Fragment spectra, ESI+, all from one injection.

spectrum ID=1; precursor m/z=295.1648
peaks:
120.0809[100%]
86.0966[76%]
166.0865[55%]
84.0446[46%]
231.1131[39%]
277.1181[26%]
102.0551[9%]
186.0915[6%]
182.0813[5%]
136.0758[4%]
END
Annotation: C15H23N2O4+; most likely C15H22N2O4 as [M+H]+. No structure assigned. Likely class: Carboxylic acids and derivatives. (p = 0.97). RT = 7.3 min.
Structure candidates for C15H22N2O4 [M+H]+, most likely first: H-Leu-Tyr-OH, CC(C)CC(N)C(=O)NC(Cc1ccc(O)cc1)C(=O)O: 0.19 | Ile-Tyr, CCC(C)C(N)C(=O)NC(Cc1ccc(O)cc1)C(=O)O: 0.06 | not listed: 0.75

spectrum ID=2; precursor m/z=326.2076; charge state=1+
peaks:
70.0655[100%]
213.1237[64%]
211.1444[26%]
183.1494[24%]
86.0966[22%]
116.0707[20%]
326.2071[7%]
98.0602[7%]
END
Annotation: [M+H]+ of C16H27N3O4; a weak lead is Ile-Pro-Pro, CCC(C)C(N)C(=O)N1CCCC1C(=O)N1CCCC1C(=O)O or something close to it. Likely class: Polypeptides. (p = 0.57). RT = 7.3 min.
Structure candidates for C16H27N3O4 [M+H]+, most likely first: Ile-Pro-Pro, CCC(C)C(N)C(=O)N1CCCC1C(=O)N1CCCC1C(=O)O: 0.57 | Leu-Pro-Pro, CC(C)CC(N)C(=O)N1CCCC1C(=O)N1CCCC1C(=O)O: 0.13 | not listed: 0.30

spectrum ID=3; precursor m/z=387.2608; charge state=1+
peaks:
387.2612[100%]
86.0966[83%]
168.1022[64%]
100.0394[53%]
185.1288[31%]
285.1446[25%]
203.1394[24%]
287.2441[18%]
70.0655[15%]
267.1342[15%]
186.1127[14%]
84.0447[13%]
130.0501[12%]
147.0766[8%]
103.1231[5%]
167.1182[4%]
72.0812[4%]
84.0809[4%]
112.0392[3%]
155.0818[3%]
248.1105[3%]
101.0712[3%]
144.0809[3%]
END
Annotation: C18H35N4O5+; most likely C18H34N4O5 as [M+H]+. No structure assigned. (p = 0.72). RT = 7.4 min.
Structure candidates for C18H34N4O5 [M+H]+, most likely first: CCC(C)C(N)C(=O)NC(C)C(=O)NC(C)C(=O)NC(C(=O)O)C(C)CC: 0.15 | NCCCCCNC(=O)CCC(=O)NCCCCCNC(=O)CCC(=O)O: 0.05 | not listed: 0.80

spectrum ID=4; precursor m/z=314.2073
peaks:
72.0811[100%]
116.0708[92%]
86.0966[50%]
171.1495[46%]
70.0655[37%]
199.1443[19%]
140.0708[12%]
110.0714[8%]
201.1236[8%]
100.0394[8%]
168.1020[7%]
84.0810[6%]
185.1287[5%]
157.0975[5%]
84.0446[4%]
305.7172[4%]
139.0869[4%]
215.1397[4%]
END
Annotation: [M+H]+ of C15H27N3O4; a weak lead is Val-Val-Pro, CC(C)C(N)C(=O)NC(C(=O)N1CCCC1C(=O)O)C(C)C or something close to it. Likely class: Carboxylic acids and derivatives. (p = 0.59). RT = 7.4 min.
Structure candidates for C15H27N3O4 [M+H]+, most likely first: Val-Val-Pro, CC(C)C(N)C(=O)NC(C(=O)N1CCCC1C(=O)O)C(C)C: 0.59 | not listed: 0.41

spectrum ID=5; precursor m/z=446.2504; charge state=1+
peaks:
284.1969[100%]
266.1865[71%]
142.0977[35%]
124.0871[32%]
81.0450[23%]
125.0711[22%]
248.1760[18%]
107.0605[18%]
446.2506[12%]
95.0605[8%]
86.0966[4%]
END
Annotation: Peaks explained: 284.1969 C14H26N3O3+, 266.1865 C14H24N3O2+, 142.0977 C6H12N3O+, 125.0711 C6H9N2O+, 124.0871 C6H10N3+, 81.0450 C4H5N2+. C20H36N3O8+; most likely C20H35N3O8 as [M+H]+. No structure assigned. (p = 0.79). RT = 7.4 min

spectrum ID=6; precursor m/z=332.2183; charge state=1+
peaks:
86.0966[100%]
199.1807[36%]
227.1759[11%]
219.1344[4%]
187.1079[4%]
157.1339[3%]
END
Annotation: C15H30N3O5+; most likely C15H29N3O5 as [M+H]+. No structure assigned. Likely class: Polypeptides. (p = 0.98). RT = 7.4 min.
Structure candidates for C15H29N3O5 [M+H]+, most likely first: Ile-Ile-Ser, CCC(C)C(N)C(=O)NC(C(=O)NC(CO)C(=O)O)C(C)CC: 0.09 | Ile-Leu-Ser, CCC(C)C(N)C(=O)NC(CC(C)C)C(=O)NC(CO)C(=O)O: 0.08 | Leu-Ile-Ser, CCC(C)C(NC(=O)C(N)CC(C)C)C(=O)NC(CO)C(=O)O: 0.07 | Leu-Leu-Ser, CC(C)CC(N)C(=O)NC(CC(C)C)C(=O)NC(CO)C(=O)O: 0.05 | not listed: 0.71

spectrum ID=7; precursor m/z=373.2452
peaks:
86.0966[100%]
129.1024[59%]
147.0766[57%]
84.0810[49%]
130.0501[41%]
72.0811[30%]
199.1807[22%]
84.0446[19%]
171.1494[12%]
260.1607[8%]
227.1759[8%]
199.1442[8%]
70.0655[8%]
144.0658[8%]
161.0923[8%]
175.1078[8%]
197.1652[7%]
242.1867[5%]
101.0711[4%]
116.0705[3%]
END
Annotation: Peaks explained: 129.1024 C6H13N2O+, 86.0966 C5H12N+. [M+H]+ of C17H32N4O5; a weak lead is Ile-Ile-Gln, CCC(C)C(N)C(=O)NC(C(=O)NC(CCC(N)=O)C(=O)O)C(C)CC or something close to it. (p = 0.52). RT = 7.5 min.
Structure candidates for C17H32N4O5 [M+H]+, most likely first: Ile-Ile-Gln, CCC(C)C(N)C(=O)NC(C(=O)NC(CCC(N)=O)C(=O)O)C(C)CC: 0.16 | Ile-Leu-Gln, CCC(C)C(N)C(=O)NC(CC(C)C)C(=O)NC(CCC(N)=O)C(=O)O: 0.05 | Leu-Ile-Gln, CCC(C)C(NC(=O)C(N)CC(C)C)C(=O)NC(CCC(N)=O)C(=O)O: 0.04 | Leu-Leu-Gln, CC(C)CC(N)C(=O)NC(CC(C)C)C(=O)NC(CCC(N)=O)C(=O)O: 0.04 | not listed: 0.71

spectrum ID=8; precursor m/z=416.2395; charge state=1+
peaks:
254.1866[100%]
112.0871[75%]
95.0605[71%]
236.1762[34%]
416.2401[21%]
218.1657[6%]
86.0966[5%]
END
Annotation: Fragments: 254.1866 C13H24N3O2+, 112.0871 C5H10N3+, 95.0605 C5H7N2+. C19H34N3O7+; most likely C19H33N3O7 as [M+H]+. No structure assigned. (p = 0.79). RT = 7.5 min

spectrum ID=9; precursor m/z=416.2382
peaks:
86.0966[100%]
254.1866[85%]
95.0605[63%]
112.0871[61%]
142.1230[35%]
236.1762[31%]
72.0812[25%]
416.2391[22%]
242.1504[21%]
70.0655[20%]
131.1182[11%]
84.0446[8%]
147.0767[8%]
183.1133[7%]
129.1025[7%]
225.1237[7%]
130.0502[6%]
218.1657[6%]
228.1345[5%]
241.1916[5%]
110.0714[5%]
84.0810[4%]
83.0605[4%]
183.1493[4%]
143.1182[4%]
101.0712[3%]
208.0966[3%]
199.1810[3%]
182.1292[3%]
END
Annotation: C19H34N3O7+; most likely C19H33N3O7 as [M+H]+. No structure assigned. (p = 0.79). RT = 7.6 min.
Structure candidates for C19H33N3O7 [M+H]+, most likely first: O=C(CCCCCCCOC1OC(CO)C(O)C(O)C1O)NCCc1cnc[nH]1 (in silico): 0.06 | CC(CCCCCC(=O)NCCc1cnc[nH]1)OC1OC(CO)C(O)C(O)C1O (in silico): 0.06 | CCCCCC(CC(=O)NCCc1cnc[nH]1)OC1OC(CO)C(O)C(O)C1O (in silico): 0.04 | not listed: 0.84

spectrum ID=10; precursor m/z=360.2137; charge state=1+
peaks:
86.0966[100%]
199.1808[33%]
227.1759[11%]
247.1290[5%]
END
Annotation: C16H30N3O6+; most likely C16H29N3O6 as [M+H]+. No structure assigned. (p = 1.00). RT = 7.6 min.
Structure candidates for C16H29N3O6 [M+H]+, most likely first: Ile-Ile-Asp, CCC(C)C(N)C(=O)NC(C(=O)NC(CC(=O)O)C(=O)O)C(C)CC: 0.11 | Ile-Leu-Asp, CCC(C)C(N)C(=O)NC(CC(C)C)C(=O)NC(CC(=O)O)C(=O)O: 0.09 | Leu-Ile-Asp, CCC(C)C(NC(=O)C(N)CC(C)C)C(=O)NC(CC(=O)O)C(=O)O: 0.08 | Leu-Leu-Asp, CC(C)CC(N)C(=O)NC(CC(C)C)C(=O)NC(CC(=O)O)C(=O)O: 0.06 | not listed: 0.66

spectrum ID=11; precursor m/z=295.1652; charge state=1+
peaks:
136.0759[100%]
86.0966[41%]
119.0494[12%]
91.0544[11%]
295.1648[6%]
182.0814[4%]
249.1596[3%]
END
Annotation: Peaks explained: 136.0759 C8H10NO+, 119.0494 C8H7O+, 91.0544 C7H7+, 86.0966 C5H12N+. [M+H]+ of C15H22N2O4; probably Ile-Tyr, CCC(C)C(N)C(=O)NC(Cc1ccc(O)cc1)C(=O)O or a near isomer. Likely class: Carboxylic acids and derivatives. (p = 0.75). RT = 7.6 min.
Structure candidates for C15H22N2O4 [M+H]+, most likely first: H-Leu-Tyr-OH, CC(C)CC(N)C(=O)NC(Cc1ccc(O)cc1)C(=O)O: 0.30 | Ile-Tyr, CCC(C)C(N)C(=O)NC(Cc1ccc(O)cc1)C(=O)O: 0.06 | H-Tyr-Leu-OH, CC(C)CC(NC(=O)C(N)Cc1ccc(O)cc1)C(=O)O: 0.06 | not listed: 0.58

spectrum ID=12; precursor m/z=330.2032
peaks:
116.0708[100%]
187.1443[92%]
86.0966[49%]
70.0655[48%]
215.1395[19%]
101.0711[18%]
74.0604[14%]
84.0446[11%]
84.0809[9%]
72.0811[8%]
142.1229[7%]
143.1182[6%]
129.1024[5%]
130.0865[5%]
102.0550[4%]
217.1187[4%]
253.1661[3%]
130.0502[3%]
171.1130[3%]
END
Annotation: C15H28N3O5+; most likely C15H27N3O5 as [M+H]+. No structure assigned. Likely class: Carboxylic acids and derivatives. (p = 0.98). RT = 7.6 min.
Structure candidates for C15H27N3O5 [M+H]+, most likely first: Thr-Ile-Pro, CCC(C)C(NC(=O)C(N)C(C)O)C(=O)N1CCCC1C(=O)O: 0.17 | Thr-Leu-Pro, CC(C)CC(NC(=O)C(N)C(C)O)C(=O)N1CCCC1C(=O)O: 0.09 | not listed: 0.74

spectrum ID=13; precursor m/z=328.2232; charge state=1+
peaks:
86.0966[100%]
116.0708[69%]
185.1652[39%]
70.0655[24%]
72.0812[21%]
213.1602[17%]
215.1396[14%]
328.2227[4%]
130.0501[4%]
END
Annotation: [M+H]+ of C16H29N3O4; a weak lead is Leu-Val-Pro, CC(C)CC(N)C(=O)NC(C(=O)N1CCCC1C(=O)O)C(C)C or something close to it. Likely class: Carboxylic acids and derivatives. (p = 0.52). RT = 7.6 min.
Structure candidates for C16H29N3O4 [M+H]+, most likely first: Ile-Val-Pro, CCC(C)C(N)C(=O)NC(C(=O)N1CCCC1C(=O)O)C(C)C: 0.10 | Val-Ile-Pro, CCC(C)C(NC(=O)C(N)C(C)C)C(=O)N1CCCC1C(=O)O: 0.08 | Leu-Val-Pro, CC(C)CC(N)C(=O)NC(C(=O)N1CCCC1C(=O)O)C(C)C: 0.06 | Val-Leu-Pro, CC(C)CC(NC(=O)C(N)C(C)C)C(=O)N1CCCC1C(=O)O: 0.04 | not listed: 0.72

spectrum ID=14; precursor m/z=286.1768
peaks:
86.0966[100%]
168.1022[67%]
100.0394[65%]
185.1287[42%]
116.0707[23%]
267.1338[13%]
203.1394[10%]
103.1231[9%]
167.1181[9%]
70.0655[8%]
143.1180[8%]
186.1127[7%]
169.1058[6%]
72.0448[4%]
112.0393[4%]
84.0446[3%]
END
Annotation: C13H24N3O4+; most likely C13H23N3O4 as [M+H]+. No structure assigned. (p = 0.78). RT = 7.6 min

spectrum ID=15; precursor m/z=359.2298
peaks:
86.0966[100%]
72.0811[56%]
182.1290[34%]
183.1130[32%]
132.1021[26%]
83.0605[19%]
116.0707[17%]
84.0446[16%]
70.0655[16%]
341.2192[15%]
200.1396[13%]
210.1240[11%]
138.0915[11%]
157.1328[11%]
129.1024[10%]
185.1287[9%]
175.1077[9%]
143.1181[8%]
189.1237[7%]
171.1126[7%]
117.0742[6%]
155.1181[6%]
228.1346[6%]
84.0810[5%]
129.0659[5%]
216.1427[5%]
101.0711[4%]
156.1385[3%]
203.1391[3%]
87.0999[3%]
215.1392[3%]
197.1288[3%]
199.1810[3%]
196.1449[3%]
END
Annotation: [M+H]+ of C16H30N4O5; a weak lead is Gln-Val-Leu, CC(C)CC(NC(=O)C(NC(=O)C(N)CCC(N)=O)C(C)C)C(=O)O or something close to it. (p = 0.51). RT = 7.6 min.
Structure candidates for C16H30N4O5 [M+H]+, most likely first: Gln-Val-Leu, CC(C)CC(NC(=O)C(NC(=O)C(N)CCC(N)=O)C(C)C)C(=O)O: 0.33 | Gln-Val-Ile, CCC(C)C(NC(=O)C(NC(=O)C(N)CCC(N)=O)C(C)C)C(=O)O: 0.12 | not listed: 0.55

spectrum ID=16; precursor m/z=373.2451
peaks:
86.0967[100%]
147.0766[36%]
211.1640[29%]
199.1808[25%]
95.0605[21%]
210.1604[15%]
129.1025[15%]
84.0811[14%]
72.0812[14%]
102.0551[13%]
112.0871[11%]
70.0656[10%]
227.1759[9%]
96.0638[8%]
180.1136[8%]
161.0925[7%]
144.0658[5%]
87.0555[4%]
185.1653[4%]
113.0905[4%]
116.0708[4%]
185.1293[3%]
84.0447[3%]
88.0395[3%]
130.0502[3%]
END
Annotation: Ion formula probably C17H33N4O5+. (p = 0.57). RT = 7.6 min.
Structure candidates for C17H32N4O5 [M+H]+, most likely first: Ile-Ile-Gln, CCC(C)C(N)C(=O)NC(C(=O)NC(CCC(N)=O)C(=O)O)C(C)CC: 0.15 | Leu-Ile-Gln, CCC(C)C(NC(=O)C(N)CC(C)C)C(=O)NC(CCC(N)=O)C(=O)O: 0.11 | Leu-Leu-Gln, CC(C)CC(N)C(=O)NC(CC(C)C)C(=O)NC(CCC(N)=O)C(=O)O: 0.07 | Ile-Leu-Gln, CCC(C)C(N)C(=O)NC(CC(C)C)C(=O)NC(CCC(N)=O)C(=O)O: 0.05 | not listed: 0.62

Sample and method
Species: Solanum lycopersicum
MS platform: Q Exactive
This injection: material: Endocarp; method: Scherzo column, positive ESI, Q Exactive; extract: methanol-water (1:1)
Title: Tomato Endophyte Positive Mode
MassIVE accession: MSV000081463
